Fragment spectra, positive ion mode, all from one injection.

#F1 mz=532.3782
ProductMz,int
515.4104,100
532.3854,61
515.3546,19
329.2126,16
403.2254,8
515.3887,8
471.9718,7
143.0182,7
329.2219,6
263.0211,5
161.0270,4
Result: Ion formula probably C28H54NO8+. RT 979 s.

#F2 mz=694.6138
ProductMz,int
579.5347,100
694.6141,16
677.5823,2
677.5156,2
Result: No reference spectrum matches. Candidate ion formulas, none certain: C46H80NO3+ 0.40. RT 606 s.

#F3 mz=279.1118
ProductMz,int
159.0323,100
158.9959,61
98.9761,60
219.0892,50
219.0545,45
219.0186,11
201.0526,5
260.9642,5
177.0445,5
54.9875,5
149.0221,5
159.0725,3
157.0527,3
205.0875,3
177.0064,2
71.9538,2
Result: Reads as metal adduct ion. Confidence 0.79. RT 1103 s.

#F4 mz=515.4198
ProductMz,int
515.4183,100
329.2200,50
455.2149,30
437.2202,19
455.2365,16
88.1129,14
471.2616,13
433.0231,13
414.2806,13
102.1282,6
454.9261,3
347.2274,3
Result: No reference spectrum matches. No formula scored well. Small ions: 102.1282 C6H16N+, 88.1129 C5H14N+. RT 745 s.

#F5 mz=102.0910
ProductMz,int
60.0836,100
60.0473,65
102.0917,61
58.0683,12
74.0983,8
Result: Ion formula probably C5H12NO+. RT 575 s.

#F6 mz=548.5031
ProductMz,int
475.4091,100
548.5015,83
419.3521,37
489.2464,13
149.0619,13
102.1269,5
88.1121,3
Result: Ion formula probably C35H66NO3+. This scan alone may not settle the call. RT 791 s.

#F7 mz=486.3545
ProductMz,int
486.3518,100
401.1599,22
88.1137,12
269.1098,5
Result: Ion formula probably C28H49NNaO4+. Another ion of the same compound would help confirm this. RT 744 s.

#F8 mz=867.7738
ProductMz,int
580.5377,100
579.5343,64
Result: Ion formula probably C55H104NaO5+. Another ion of the same compound would help confirm this. RT 652 s.

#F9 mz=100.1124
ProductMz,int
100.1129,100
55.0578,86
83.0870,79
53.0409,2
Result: The ion is C6H14N+. RT 1071 s.

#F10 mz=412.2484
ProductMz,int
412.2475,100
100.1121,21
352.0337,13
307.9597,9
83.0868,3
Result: Ion formula probably C25H34NO4+. This scan alone may not settle the call. Confidence 0.88. RT 1088 s.
Peaks:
  412.2475 precursor
  100.1121 C6H14N+
  83.0868 C6H11+

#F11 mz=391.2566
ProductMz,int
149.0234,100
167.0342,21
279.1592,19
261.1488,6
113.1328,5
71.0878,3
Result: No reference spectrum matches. Candidate ion formulas, none certain: C22H35N2O4+ 0.13. Small ions: 113.1328 C8H17+. RT 1058 s.

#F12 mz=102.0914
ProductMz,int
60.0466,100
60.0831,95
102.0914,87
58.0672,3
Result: Ion formula probably C5H12NO+. RT 1104 s.

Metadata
Species: Rattus norvegicus
Study design: Rats selectively bred for low (LCR) or high (HCR) running capacity were sampled at rest or after 10 minutes of exercise. Mitochondria isolated from gastrocnemius muscle were profiled by lipidomics-style LC-MS. The design compares exercise versus rest and the two lines.
Sample: run type: standard; method: positive mode; material: lipid standards
Dataset: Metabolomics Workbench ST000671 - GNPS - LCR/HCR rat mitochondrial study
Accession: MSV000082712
